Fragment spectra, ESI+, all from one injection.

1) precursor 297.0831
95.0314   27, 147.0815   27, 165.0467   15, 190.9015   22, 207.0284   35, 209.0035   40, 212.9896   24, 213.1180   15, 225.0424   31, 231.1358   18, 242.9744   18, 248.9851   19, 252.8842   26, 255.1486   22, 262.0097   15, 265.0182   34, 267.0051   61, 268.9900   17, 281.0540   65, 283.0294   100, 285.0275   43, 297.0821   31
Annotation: Likely siloxane background ion. This scan alone may not settle the call. Estimated probability 0.93. RT = 631 s

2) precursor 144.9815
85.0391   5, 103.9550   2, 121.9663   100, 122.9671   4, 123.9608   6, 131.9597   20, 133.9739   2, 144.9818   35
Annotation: Likely inorganic or metal-containing ion. Estimated probability 0.80. RT = 653 s

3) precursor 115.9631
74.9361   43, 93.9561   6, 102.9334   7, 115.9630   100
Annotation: Likely inorganic or metal-containing ion. This scan alone may not settle the call. Estimated probability 0.76. RT = 665 s

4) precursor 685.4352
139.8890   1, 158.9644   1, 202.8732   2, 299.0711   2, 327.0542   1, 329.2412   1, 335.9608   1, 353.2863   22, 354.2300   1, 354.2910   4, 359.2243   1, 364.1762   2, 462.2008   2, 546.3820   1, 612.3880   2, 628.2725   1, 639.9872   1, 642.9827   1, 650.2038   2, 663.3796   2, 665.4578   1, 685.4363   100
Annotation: Ion formula probably C42H63NaO4P+. This ion alone may not settle the call. RT = 667 s

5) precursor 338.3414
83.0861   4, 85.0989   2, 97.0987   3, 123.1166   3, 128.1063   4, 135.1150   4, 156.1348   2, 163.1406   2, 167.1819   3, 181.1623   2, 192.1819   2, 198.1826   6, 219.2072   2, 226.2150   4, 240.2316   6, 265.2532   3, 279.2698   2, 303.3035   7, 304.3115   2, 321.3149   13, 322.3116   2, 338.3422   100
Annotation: A weak lead: FA 22:1 amide, C22H43NO, [M+H]+. Estimated probability 0.56. RT = 683 s.
Peak formulas, by exact mass: 83.0861 = C6H11+; 123.1166 = C9H15+; 128.1063 = C7H14NO+; 226.2150 = C14H28NO+ loss of C8H16; 240.2316 = C15H30NO+ loss of C7H14; 265.2532 = C18H33O+ loss of C4H11N; 279.2698 = C19H35O+ loss of C3H9N; 303.3035 = C22H39+ loss of H2O + NH3; 321.3149 = C22H41O+ loss of NH3; 322.3116 = C21H40NO+ loss of CH4; 338.3422 = C22H44NO+ precursor

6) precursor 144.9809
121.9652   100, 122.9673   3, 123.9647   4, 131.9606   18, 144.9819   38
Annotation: Likely inorganic or metal-containing ion. Estimated probability 0.80. RT = 715 s

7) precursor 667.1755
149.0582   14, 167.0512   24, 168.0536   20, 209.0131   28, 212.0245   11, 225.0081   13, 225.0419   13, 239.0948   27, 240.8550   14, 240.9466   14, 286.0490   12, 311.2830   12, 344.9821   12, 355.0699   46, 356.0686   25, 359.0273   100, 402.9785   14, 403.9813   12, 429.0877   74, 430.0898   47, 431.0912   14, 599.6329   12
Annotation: Likely siloxane background ion. This scan alone may not settle the call. Estimated probability 0.93. RT = 723 s

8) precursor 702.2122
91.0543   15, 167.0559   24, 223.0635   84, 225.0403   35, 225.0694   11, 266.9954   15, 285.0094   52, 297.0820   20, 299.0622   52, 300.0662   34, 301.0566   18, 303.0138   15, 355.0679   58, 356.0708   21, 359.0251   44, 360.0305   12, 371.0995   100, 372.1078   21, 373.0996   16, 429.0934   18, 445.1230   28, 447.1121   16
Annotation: Likely siloxane background ion. Estimated probability 0.95. RT = 723 s

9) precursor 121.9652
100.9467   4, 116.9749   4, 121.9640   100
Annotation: Likely inorganic or metal-containing ion. This scan alone may not settle the call. Estimated probability 0.54. RT = 727 s

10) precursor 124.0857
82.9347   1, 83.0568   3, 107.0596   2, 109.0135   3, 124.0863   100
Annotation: The ion is C6H10N3+. This scan alone may not settle the call. RT = 728 s

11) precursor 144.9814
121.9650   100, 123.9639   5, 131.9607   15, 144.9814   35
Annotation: Likely inorganic or metal-containing ion. Estimated probability 0.80. RT = 748 s

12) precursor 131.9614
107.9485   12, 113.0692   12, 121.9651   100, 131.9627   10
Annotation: Likely inorganic or metal-containing ion. This scan alone may not settle the call. Estimated probability 0.77. RT = 752 s

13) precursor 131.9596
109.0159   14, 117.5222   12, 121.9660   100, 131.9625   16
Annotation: Likely inorganic or metal-containing ion. This scan alone may not settle the call. Estimated probability 0.76. RT = 755 s

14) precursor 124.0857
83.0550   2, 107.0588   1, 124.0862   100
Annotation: Ion formula probably C6H10N3+. This scan alone may not settle the call. RT = 759 s

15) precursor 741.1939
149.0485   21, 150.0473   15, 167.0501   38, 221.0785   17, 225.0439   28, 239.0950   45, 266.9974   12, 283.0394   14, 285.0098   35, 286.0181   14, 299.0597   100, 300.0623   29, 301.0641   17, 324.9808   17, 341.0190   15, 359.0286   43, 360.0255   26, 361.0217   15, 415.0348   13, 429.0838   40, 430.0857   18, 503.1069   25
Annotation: Likely siloxane background ion. Estimated probability 0.95. RT = 764 s

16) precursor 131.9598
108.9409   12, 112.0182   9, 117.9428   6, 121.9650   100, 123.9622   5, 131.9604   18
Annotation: Likely inorganic or metal-containing ion. This scan alone may not settle the call. Estimated probability 0.76. RT = 767 s

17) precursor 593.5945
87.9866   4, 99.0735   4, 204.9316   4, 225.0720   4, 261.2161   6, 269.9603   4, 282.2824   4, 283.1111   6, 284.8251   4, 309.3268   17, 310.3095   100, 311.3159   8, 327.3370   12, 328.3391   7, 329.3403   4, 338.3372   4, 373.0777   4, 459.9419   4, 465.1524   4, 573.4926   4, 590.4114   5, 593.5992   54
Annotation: C38H77N2O2+; most likely C38H76N2O2 as [M+H]+. No structure assigned. This scan alone may not settle the call. Estimated probability 0.75. RT = 780 s.
Structure candidates for C38H76N2O2 [M+H]+, most likely first: CCCCCCCCCCCCCCCCCC(=O)NCCNC(=O)CCCCCCCCCCCCCCCCC (40%); CC(C)CCCCCCCCCCCCCCC(=O)NCCNC(=O)CCCCCCCCCCCCCCC(C)C (5%); not listed (55%)
Peak formulas, by exact mass: 309.3268 = C20H41N2+; 310.3095 = C20H40NO+; 327.3370 = C20H43N2O+; 593.5992 = C38H77N2O2+ precursor

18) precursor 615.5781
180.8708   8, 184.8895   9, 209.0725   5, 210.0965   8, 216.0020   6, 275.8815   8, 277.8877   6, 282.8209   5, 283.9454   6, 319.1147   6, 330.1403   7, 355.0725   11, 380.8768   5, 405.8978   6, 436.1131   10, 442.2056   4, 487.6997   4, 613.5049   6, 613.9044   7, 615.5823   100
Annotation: Ion formula probably C38H76N2NaO2+. This ion alone may not settle the call. RT = 783 s

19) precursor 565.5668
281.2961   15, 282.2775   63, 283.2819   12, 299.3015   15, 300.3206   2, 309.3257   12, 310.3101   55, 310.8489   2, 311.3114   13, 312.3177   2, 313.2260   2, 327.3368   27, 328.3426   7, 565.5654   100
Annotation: [M+H]+ of C36H72N2O2; probably N-[2-(hexadecanoylamino)ethyl]octadecanamide, CCCCCCCCCCCCCCCCCC(=O)NCCNC(=O)CCCCCCCCCCCCCCC or a near isomer. Class: Fatty Acyls. Estimated probability 0.73. RT = 788 s.
Structure candidates for C36H72N2O2 [M+H]+, most likely first: N-[2-(hexadecanoylamino)ethyl]octadecanamide, CCCCCCCCCCCCCCCCCC(=O)NCCNC(=O)CCCCCCCCCCCCCCC (73%); not listed (27%)
Peak formulas, by exact mass: 281.2961 = C18H37N2+; 282.2775 = C18H36NO+; 309.3257 = C20H41N2+; 310.3101 = C20H40NO+; 327.3368 = C20H43N2O+; 565.5654 = C36H73N2O2+ precursor

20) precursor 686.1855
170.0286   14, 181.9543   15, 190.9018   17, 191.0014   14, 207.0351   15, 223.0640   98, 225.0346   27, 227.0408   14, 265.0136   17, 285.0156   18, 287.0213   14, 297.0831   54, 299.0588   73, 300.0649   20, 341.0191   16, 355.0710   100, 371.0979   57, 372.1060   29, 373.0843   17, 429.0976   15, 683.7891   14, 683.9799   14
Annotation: Ranked ion formulas (unconfirmed): C29H37NO16P+ (score 0.53, explains 89%); C36H32NO13+ (score 0.14, explains 89%). If right, neutral C29H36NO16P, [M+H]+. If C29H37NO16P+: fragment formulas: 429.0976 C11H26O15P+, 227.0408 C6H11O9+, 191.0014 C2H7O10+, 170.0286 C3H8NO7+. RT = 790 s

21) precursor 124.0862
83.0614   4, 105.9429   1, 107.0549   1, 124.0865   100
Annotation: Ion formula probably C6H10N3+. Estimated probability 0.89. RT = 791 s.
Peak formulas, by exact mass: 83.0614 = C4H7N2+ loss of C2H3N; 124.0865 = C6H10N3+ precursor

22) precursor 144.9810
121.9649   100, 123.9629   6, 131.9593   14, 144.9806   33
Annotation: Likely inorganic or metal-containing ion. Estimated probability 0.80. RT = 806 s

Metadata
Organism: Citrus sinensis
Instrument: maXis 4G
Extract: ethanol
Material: leaf
Strain: Valencia orange
Study: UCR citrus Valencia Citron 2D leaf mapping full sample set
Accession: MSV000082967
